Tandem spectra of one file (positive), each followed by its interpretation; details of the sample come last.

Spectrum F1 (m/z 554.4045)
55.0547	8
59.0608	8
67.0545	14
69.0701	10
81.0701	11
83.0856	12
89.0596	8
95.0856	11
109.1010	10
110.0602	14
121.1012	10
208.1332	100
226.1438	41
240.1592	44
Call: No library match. Formula candidates: C31H56NO7+ (score 0.73, explains 93%). Under C31H56NO7+: fragment formulas: 240.1592 C13H22NO3+, 226.1438 C12H20NO3+, 208.1332 C12H18NO2+, 121.1012 C9H13+, 110.0602 C6H8NO+, 109.1010 C8H13+, 95.0856 C7H11+, 83.0856 C6H11+, 81.0701 C6H9+, 69.0701 C5H9+, 67.0545 C5H7+, 55.0547 C4H7+. tR 5.3 min.

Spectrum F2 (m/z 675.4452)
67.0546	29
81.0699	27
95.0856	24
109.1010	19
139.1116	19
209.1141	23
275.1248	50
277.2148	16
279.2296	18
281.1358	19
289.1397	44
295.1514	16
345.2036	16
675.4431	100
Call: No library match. Formula candidates: C37H64NaO9+ (score 0.10, explains 100%). Small ions: 109.1010 C8H13+, 95.0856 C7H11+, 81.0699 C6H9+, 67.0546 C5H7+. tR 5.1 min.

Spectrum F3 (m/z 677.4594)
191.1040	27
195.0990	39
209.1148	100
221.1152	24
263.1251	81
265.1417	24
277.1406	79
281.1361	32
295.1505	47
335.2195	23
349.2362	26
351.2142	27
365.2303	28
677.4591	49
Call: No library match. Formula candidates: C37H66NaO9+ (score 0.19, explains 100%). tR 5.3 min.

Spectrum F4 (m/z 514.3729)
67.0545	25	C5H7+
71.0858	43	C5H11+
81.0699	39	C6H9+
83.0855	30	C6H11+
93.0699	30	C7H9+
95.0855	28	C7H11+
97.1012	72	C7H13+
99.0804	38	C6H11O+
107.0854	33	C8H11+
125.0960	100	C8H13O+
161.1324	24	C12H17+
189.1121	48	C9H17O4+
203.1276	71	C10H19O4+
277.2155	83	C18H29O2+
Call: Ion formula probably C28H52NO7+. Estimated probability 0.81. tR 5.2 min.

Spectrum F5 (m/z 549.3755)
59.0608	3
89.0600	6
95.0851	4	C7H11+
103.9396	4
119.0858	29	C9H11+
120.0887	4
133.0864	5
237.1097	20	C11H18NaO4+
251.1251	8	C12H20NaO4+
335.2553	8	C19H36NaO3+
394.0867	5
549.3770	100	C30H54NaO7+ precursor
Call: C30H54NaO7+; most likely C30H54O7 as [M+Na]+. No structure assigned. This ion alone may not settle the call. Estimated probability 0.84. tR 5.4 min.

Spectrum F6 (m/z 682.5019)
59.0607	7
67.0544	3
81.0700	3
93.0697	3
95.0855	7	C7H11+
97.1012	3
107.0852	6	C8H11+
109.1012	7	C8H13+
125.0961	7	C8H13O+
276.2320	10	C18H30NO+
277.2159	10	C18H29O2+
294.2421	100	C18H32NO2+
388.2848	8	C24H38NO3+
682.5019	32	C42H68NO6+ precursor
Call: Ion formula probably C42H68NO6+. Estimated probability 0.53. tR 5.6 min.

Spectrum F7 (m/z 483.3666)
57.0703	40	C4H9+
67.0546	38	C5H7+
69.0702	57	C5H9+
71.0858	40	C5H11+
81.0700	59	C6H9+
83.0856	73	C6H11+
89.0596	64
95.0855	66	C7H11+
97.1012	94	C7H13+
107.0854	47	C8H11+
109.1012	44	C8H13+
121.1010	33	C9H13+
125.0961	100	C8H13O+
203.1276	39	C10H19O4+
Call: Ion formula probably C28H51O6+. A better scan would help confirm this. Estimated probability 0.62. tR 5.2 min.

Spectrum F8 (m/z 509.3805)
59.0608	4
67.0546	1	C5H7+
69.0700	1	C5H9+
80.9480	1
81.0700	1	C6H9+
95.0854	1	C7H11+
97.1011	1	C7H13+
101.0708	3
121.1010	1	C9H13+
197.1151	3	C9H18NaO3+
310.2384	2
324.2534	4
335.2547	14	C19H36NaO3+
509.3812	100	C28H54NaO6+ precursor
Call: Ion formula probably C28H54NaO6+. Estimated probability 0.55. tR 5.3 min.

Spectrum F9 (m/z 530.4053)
67.0545	37	C5H7+
81.0700	64	C6H9+
93.0698	32	C7H9+
95.0855	75	C7H11+
97.1012	33	C7H13+
109.1012	65	C8H13+
125.0961	45	C8H13O+
155.1064	34	C9H15O2+
173.1173	68	C9H17O3+
187.1333	39	C10H19O3+
203.1275	76	C10H19O4+
261.2208	35	C18H29O+
279.2308	100	C18H31O2+
293.2473	32	C19H33O2+
Call: Ion formula probably C29H56NO7+. This ion alone may not settle the call. Estimated probability 0.67. tR 5.5 min.

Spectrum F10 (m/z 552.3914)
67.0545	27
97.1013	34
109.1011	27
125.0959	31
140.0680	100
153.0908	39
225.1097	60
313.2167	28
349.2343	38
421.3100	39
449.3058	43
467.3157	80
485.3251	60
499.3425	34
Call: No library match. No confident formula. Small ions: 109.1011 C8H13+, 97.1013 C7H13+, 67.0545 C5H7+. tR 5.1 min.

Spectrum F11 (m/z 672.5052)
55.0547	50	C4H7+
67.0546	90	C5H7+
71.0857	56	C5H11+
79.0543	55	C6H7+
81.0700	100	C6H9+
83.0856	57	C6H11+
93.0699	66	C7H9+
95.0855	79	C7H11+
97.1011	61	C7H13+
107.0855	60	C8H11+
109.1012	78	C8H13+
125.0961	84	C8H13O+
277.2161	81	C18H29O2+
293.2112	56	C18H29O3+
Call: Ion formula probably C37H70NO9+. This spectrum alone may not be enough to confirm it. Estimated probability 0.56. tR 5.2 min.

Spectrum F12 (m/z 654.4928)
67.0545	74	C5H7+
71.0858	78	C5H11+
79.0543	44	C6H7+
81.0700	67	C6H9+
93.0698	48	C7H9+
95.0854	74	C7H11+
97.1011	55	C7H13+
99.0803	51	C6H11O+
105.0699	42	C8H9+
107.0855	43	C8H11+
109.1012	57	C8H13+
125.0961	75	C8H13O+
277.2156	66	C18H29O2+
293.2105	100	C18H29O3+
Call: C37H68NO8+; most likely C37H64O8 as [M+NH4]+. No structure assigned. Estimated probability 0.89. tR 5.4 min.

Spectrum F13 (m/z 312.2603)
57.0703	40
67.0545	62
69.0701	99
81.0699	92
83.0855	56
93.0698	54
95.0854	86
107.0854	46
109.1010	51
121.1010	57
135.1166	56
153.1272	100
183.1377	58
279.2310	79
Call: Tentatively the lipid FA 18:2;O methyl ester (C19H34O3, [M+H]+). The selected precursor is its M+1 isotope peak. Estimated probability 0.62. tR 5.4 min.

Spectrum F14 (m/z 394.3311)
67.0545	6	C5H7+
69.0701	9	C5H9+
71.0857	6	C5H11+
81.0699	9	C6H9+
86.0964	100	C5H12N+
95.0856	10	C7H11+
100.0756	22	C5H10NO+
100.1119	9	C6H14N+
132.1018	79	C6H14NO2+
276.2315	7	C18H30NO+
277.2146	9	C18H29O2+
294.2422	29	C18H32NO2+
348.3270	5	C23H42NO+
394.3316	25	C24H44NO3+ precursor
Call: Composition C24H44NO3+; not identified further. A better scan would help confirm this. Estimated probability 0.96. tR 5.4 min.

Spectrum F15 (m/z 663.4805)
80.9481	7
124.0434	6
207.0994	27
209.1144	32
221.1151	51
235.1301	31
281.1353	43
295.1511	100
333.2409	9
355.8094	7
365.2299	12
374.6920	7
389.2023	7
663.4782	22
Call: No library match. Formula candidates: C37H68NaO8+ (score 0.31, explains 75%). tR 5.9 min.

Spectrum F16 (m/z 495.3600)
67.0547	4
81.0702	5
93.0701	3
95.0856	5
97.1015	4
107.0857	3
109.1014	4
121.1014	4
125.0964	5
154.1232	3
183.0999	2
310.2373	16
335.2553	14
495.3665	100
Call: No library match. No confident formula. Small ions: 154.1232 C9H16NO+, 125.0964 C8H13O+, 121.1014 C9H13+, 109.1014 C8H13+, 107.0857 C8H11+, 97.1015 C7H13+, 95.0856 C7H11+, 93.0701 C7H9+, 81.0702 C6H9+, 67.0547 C5H7+. tR 5.2 min.

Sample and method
Source given for the study: environmental samples
Mass spectrometer: Q Exactive
Study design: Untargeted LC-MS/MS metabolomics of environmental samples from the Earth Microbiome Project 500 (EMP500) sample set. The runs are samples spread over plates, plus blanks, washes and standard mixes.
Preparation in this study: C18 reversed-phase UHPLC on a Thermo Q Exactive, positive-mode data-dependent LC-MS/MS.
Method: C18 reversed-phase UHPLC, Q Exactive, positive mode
Dataset: EMP 500 Metabolomics
